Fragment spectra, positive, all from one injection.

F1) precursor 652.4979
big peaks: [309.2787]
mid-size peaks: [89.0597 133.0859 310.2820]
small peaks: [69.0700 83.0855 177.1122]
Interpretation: Tentatively CCCCCCCCC=CCCCCCCCC(=O)OCCOCCOCCOCCOCCOCCOCCOCCO or a related isomer (C34H66O10, [M+NH4]+). (p = 0.59). Eluted at 507 s.
Fragment ions: 309.2787 C20H37O2+
Candidates for C34H66O10 [M+NH4]+, with the chance of each: CCCCCCCCC=CCCCCCCCC(=O)OCCOCCOCCOCCOCCOCCOCCOCCO: 0.59; not listed: 0.41

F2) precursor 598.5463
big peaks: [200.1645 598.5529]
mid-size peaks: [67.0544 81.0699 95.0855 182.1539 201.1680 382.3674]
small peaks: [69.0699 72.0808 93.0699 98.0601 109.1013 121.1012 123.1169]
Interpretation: Low-mass fragments fit 95.0855 C7H11+, 81.0699 C6H9+, 67.0544 C5H7+. Eluted at 508 s.

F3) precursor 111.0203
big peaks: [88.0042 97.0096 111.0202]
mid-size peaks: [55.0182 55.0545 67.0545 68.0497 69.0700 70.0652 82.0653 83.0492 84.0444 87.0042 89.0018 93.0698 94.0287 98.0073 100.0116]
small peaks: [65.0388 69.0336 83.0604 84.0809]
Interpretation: Low-mass fragments fit 55.0182 C3H3O+. Eluted at 508 s.

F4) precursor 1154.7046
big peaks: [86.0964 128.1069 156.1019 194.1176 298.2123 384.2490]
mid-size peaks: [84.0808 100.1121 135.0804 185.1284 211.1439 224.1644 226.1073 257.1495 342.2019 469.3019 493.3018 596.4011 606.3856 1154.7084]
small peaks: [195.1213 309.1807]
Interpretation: Tentatively Clavariopsin G, CCC(C)C1C(=O)N(C)C(CC(C)C)C(=O)NCC(=O)N(C)C(C(C)C)C(=O)NC(Cc2ccc(OC)cc2)C(=O)OC(C(C)C)C(=O)N2CCCCC2C(=O)N(C)C(C(C)C)C(=O)NC(C(C)C)C(=O)N(C)C(CC(=O)O)C(=O)N1C or a related isomer (C59H95N9O14, [M+H]+). Class: Peptidomimetics. (p = 0.52). Eluted at 508 s.
Fragment ions: 1154.7084 C59H96N9O14+ (precursor); 384.2490 C19H34N3O5+; 342.2019 C16H28N3O5+; 309.1807 C16H25N2O4+; 298.2123 C15H28N3O3+; 257.1495 C12H21N2O4+; 226.1073 C11H16NO4+; 224.1644 C13H22NO2+; 211.1439 C11H19N2O2+; 194.1176 C11H16NO2+; 185.1284 C9H17N2O2+; 156.1019 C8H14NO2+; 135.0804 C9H11O+; 128.1069 C7H14NO+; 100.1121 C6H14N+; 86.0964 C5H12N+; 84.0808 C5H10N+

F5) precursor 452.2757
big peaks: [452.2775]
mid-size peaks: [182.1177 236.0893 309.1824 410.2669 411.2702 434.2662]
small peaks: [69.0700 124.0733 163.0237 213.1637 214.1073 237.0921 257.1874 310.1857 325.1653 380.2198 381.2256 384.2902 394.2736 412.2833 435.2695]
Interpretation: Ion C26H39NNaO4+, likely [M+Na]+ of C26H39NO4; structure open. (p = 0.74). Eluted at 509 s.
Fragment ions: 452.2775 C26H39NNaO4+ (precursor); 434.2662 C26H37NNaO3+ loss of H2O; 410.2669 C24H37NNaO3+ loss of C2H2O; 394.2736 C26H36NO2+ loss of H3NaO2; 384.2902 C25H38NO2+ loss of CHNaO2; 380.2198 C22H31NNaO3+ loss of C4H8O; 309.1824 C19H26NaO2+; 257.1874 C16H26NaO+; 236.0893 C10H15NNaO4+; 214.1073 C10H16NO4+; 213.1637 C16H21+; 182.1177 C10H16NO2+; 124.0733 C5H11NNaO+; 69.0700 C5H9+

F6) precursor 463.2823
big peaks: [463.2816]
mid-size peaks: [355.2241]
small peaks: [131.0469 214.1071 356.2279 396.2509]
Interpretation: Ion C28H40NaO4+, likely [M+Na]+ of C28H40O4; structure open. (p = 0.75). Eluted at 509 s.
Fragment ions: 463.2816 C28H40NaO4+ (precursor); 355.2241 C21H32NaO3+; 131.0469 C7H8NaO+
Candidates for C28H40O4 [M+Na]+, with the chance of each: Jiangxienone, CC(C)C(C)C=CC(C)C1CCC2C(=CC(=O)OC3(C)CCC=CC3=O)C(=O)CCC21C: 0.48; not listed: 0.52

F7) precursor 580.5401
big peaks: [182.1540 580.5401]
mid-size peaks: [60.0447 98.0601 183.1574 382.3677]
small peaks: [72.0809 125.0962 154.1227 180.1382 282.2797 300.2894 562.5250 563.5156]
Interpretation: Ranked ion formulas (unconfirmed): C35H70N3O3+ (score 0.66, explains 87%). If right, neutral C35H69N3O3, [M+H]+. Assuming C35H70N3O3+: main product ions: 382.3677 C24H48NO2+, 182.1540 C11H20NO+, 98.0601 C5H8NO+, 60.0447 C2H6NO+. Eluted at 509 s.

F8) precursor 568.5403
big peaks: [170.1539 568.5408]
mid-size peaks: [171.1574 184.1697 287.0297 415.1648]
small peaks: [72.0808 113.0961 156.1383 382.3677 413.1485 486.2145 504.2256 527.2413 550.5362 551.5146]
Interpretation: Ranked ion formulas (unconfirmed): C34H70N3O3+ (score 0.74, explains 51%). If right, neutral C34H69N3O3, [M+H]+. Assuming C34H70N3O3+: assigned ions: 382.3677 C24H48NO2+, 184.1697 C11H22NO+, 170.1539 C10H20NO+, 113.0961 C7H13O+. Eluted at 510 s.

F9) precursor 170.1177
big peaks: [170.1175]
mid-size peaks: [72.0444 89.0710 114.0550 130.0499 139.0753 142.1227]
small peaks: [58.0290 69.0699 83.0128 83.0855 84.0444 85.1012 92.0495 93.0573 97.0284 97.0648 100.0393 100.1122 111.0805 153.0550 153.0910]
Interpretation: Ion C9H16NO2+, likely [M+H]+ of C9H15NO2; structure open. (p = 0.90). Eluted at 510 s.
Fragment ions: 170.1175 C9H16NO2+ (precursor); 153.0910 C9H13O2+ loss of NH3; 142.1227 C8H16NO+ loss of CO; 139.0753 C8H11O2+ loss of CH5N; 114.0550 C5H8NO2+ loss of C4H8; 111.0805 C7H11O+ loss of C2H5NO; 100.1122 C6H14N+ loss of C3H2O2; 100.0393 C4H6NO2+ loss of C5H10; 97.0648 C6H9O+ loss of C3H7NO; 97.0284 C5H5O2+ loss of C4H11N; 93.0573 C6H7N+•; 92.0495 C6H6N+ loss of C3H10O2; 85.1012 C6H13+ loss of C3H3NO2; 84.0444 C4H6NO+ loss of C5H10O; 83.0855 C6H11+ loss of C3H5NO2; 83.0128 C4H3O2+ loss of C5H13N; 72.0444 C3H6NO+ loss of C6H10O; 69.0699 C5H9+; 58.0290 C2H4NO+

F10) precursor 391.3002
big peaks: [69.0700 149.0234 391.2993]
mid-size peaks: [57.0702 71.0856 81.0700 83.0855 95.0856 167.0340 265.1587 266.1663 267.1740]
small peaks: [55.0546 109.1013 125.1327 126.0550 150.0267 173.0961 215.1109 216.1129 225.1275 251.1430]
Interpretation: Ion formula probably C28H39O+. This ion alone may not settle the call. (p = 0.50). Eluted at 512 s.
Fragment ions: 391.2993 C28H39O+ (precursor); 267.1740 C19H23O+; 266.1663 C19H22O+•; 265.1587 C19H21O+; 225.1275 C16H17O+; 173.0961 C12H13O+; 109.1013 C8H13+; 95.0856 C7H11+; 83.0855 C6H11+; 81.0700 C6H9+; 71.0856 C5H11+; 69.0700 C5H9+; 57.0702 C4H9+

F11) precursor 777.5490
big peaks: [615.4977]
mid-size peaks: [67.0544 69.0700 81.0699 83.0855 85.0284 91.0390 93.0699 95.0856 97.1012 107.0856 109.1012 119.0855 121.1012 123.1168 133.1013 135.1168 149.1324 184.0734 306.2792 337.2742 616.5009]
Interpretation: Precursor loses C6H10O5 to 615.4977. Low-mass fragments fit 149.1324 C11H17+, 135.1168 C10H15+, 133.1013 C10H13+, 123.1168 C9H15+, 119.0855 C9H11+, 109.1012 C8H13+, 107.0856 C8H11+, 97.1012 C7H13+, 95.0856 C7H11+, 93.0699 C7H9+, 91.0390 C3H7O3+, 85.0284 C4H5O2+, 83.0855 C6H11+, 81.0699 C6H9+, 69.0700 C5H9+, 67.0544 C5H7+. Eluted at 512 s.

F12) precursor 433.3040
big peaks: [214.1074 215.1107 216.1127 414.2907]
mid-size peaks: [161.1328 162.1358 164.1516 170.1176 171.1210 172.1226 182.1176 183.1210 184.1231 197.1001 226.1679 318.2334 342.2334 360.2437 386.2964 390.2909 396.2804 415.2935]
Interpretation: Low-mass fragments fit 170.1176 C9H16NO2+, 161.1328 C12H17+. Eluted at 513 s.

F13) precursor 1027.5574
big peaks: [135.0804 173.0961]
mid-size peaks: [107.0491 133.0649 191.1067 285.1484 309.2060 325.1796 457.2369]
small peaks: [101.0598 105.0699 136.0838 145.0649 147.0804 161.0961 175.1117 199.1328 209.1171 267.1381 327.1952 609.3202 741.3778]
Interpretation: Ion formula probably C63H79O12+. (p = 0.52). Eluted at 513 s.
Fragment ions: 741.3778 C48H53O7+; 609.3202 C39H45O6+; 457.2369 C30H33O4+; 325.1796 C21H25O3+; 309.2060 C18H29O4+; 285.1484 C18H21O3+; 199.1328 C11H19O3+; 191.1067 C12H15O2+; 173.0961 C12H13O+; 147.0804 C10H11O+; 135.0804 C9H11O+; 133.0649 C9H9O+; 107.0491 C7H7O+; 105.0699 C8H9+

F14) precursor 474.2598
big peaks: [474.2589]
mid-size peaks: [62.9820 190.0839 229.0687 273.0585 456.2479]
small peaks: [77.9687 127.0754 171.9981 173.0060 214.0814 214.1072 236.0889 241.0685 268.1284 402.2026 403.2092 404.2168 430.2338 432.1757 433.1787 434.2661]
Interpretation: Low-mass fragments fit 127.0754 C7H11O2+. Eluted at 513 s.

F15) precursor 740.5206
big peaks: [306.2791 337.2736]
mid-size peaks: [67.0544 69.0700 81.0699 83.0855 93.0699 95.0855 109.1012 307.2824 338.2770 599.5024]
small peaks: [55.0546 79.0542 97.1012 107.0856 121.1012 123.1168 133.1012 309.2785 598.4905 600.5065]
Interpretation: Ion C41H75NO8P+, likely [M+H]+ of C41H74NO8P; structure open. (p = 0.99). Eluted at 514 s.
Fragment ions: 599.5024 C39H67O4+; 337.2736 C21H37O3+; 309.2785 C20H37O2+; 306.2791 C20H36NO+; 123.1168 C9H15+; 109.1012 C8H13+; 107.0856 C8H11+; 95.0855 C7H11+; 93.0699 C7H9+; 83.0855 C6H11+; 81.0699 C6H9+; 69.0700 C5H9+; 67.0544 C5H7+
Candidates for C41H74NO8P [M+H]+, with the chance of each: LNAPE 18:2/N-18:2, CCCCCC=CCC=CCCCCCCCC(=O)NCCOP(=O)(O)OCC(O)COC(=O)CCCCCCCC=CCC=CCCCCC: 0.30; not listed: 0.70

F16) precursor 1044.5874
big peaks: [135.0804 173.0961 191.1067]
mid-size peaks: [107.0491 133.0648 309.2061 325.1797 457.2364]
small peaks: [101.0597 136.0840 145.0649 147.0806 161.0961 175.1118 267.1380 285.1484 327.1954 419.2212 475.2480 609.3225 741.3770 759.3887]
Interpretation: Ion C63H82NO12+, likely [M+NH4]+ of C63H78O12; structure open. (p = 0.77). Eluted at 515 s.
Fragment ions: 741.3770 C48H53O7+; 457.2364 C30H33O4+; 325.1797 C21H25O3+; 309.2061 C18H29O4+; 191.1067 C12H15O2+; 173.0961 C12H13O+; 147.0806 C10H11O+; 135.0804 C9H11O+; 133.0648 C9H9O+; 107.0491 C7H7O+

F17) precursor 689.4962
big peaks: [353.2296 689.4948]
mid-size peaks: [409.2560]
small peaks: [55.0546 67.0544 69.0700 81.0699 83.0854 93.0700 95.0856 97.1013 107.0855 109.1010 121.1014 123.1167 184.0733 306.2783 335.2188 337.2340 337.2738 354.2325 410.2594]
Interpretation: Ion formula probably C39H70NaO8+. This ion alone may not settle the call. (p = 0.72). Eluted at 515 s.
Fragment ions: 689.4948 C39H70NaO8+ (precursor); 409.2560 C21H38NaO6+; 353.2296 C18H34NaO5+; 337.2738 C21H37O3+; 337.2340 C18H34NaO4+; 109.1010 C8H13+; 95.0856 C7H11+; 81.0699 C6H9+; 69.0700 C5H9+; 67.0544 C5H7+

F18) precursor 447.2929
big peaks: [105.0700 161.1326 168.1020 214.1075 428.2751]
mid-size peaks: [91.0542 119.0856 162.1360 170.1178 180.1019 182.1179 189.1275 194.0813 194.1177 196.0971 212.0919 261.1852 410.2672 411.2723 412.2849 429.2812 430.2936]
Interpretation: Ion C26H40NO5+, likely [M+H]+ of C26H39NO5; structure open. The selected precursor is its M+1 isotope peak. (p = 0.72). Eluted at 516 s.

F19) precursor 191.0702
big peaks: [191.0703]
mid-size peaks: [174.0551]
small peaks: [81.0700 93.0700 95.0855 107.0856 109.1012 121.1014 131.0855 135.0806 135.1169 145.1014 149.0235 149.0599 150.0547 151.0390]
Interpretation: Ion formula probably C11H11O3+. Possibly formed in the source. Eluted at 516 s.

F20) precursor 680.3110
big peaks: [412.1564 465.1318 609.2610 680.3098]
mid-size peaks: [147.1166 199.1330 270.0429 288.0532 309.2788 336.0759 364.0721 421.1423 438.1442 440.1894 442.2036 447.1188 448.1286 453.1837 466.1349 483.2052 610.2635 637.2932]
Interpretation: Low-mass fragments fit 147.1166 C11H15+. Eluted at 519 s.

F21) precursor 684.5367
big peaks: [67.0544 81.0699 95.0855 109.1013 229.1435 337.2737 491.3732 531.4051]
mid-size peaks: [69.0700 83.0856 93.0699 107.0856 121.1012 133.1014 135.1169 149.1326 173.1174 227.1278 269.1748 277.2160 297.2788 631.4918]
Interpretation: Low-mass fragments fit 173.1174 C9H17O3+, 149.1326 C11H17+, 135.1169 C10H15+, 133.1014 C10H13+, 109.1013 C8H13+, 107.0856 C8H11+, 95.0855 C7H11+, 93.0699 C7H9+, 83.0856 C6H11+, 81.0699 C6H9+, 69.0700 C5H9+, 67.0544 C5H7+. Eluted at 519 s.

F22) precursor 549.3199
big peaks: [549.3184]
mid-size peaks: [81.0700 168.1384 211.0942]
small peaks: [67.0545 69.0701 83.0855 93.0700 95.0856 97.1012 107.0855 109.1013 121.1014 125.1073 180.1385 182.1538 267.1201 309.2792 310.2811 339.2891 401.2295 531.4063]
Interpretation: Ion formula probably C32H46NaO6+. This ion alone may not settle the call. (p = 0.64). Eluted at 520 s.
Fragment ions: 549.3184 C32H46NaO6+ (precursor); 401.2295 C22H34NaO5+; 339.2891 C21H39O3+; 309.2792 C20H37O2+; 267.1201 C12H20NaO5+; 211.0942 C9H16NaO4+; 109.1013 C8H13+; 107.0855 C8H11+; 97.1012 C7H13+; 95.0856 C7H11+; 93.0700 C7H9+; 83.0855 C6H11+; 81.0700 C6H9+; 69.0701 C5H9+; 67.0545 C5H7+

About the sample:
Sample origin: Alternaria
Instrument: Q Exactive
Preparation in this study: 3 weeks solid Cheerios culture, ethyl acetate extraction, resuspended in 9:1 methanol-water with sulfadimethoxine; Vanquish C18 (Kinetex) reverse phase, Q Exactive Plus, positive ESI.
Time: 3 weeks
Material: fungal culture extract
Extract: ethyl acetate
Method: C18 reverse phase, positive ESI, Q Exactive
Study: Chemical and Genetic Fungal Diversity
Repository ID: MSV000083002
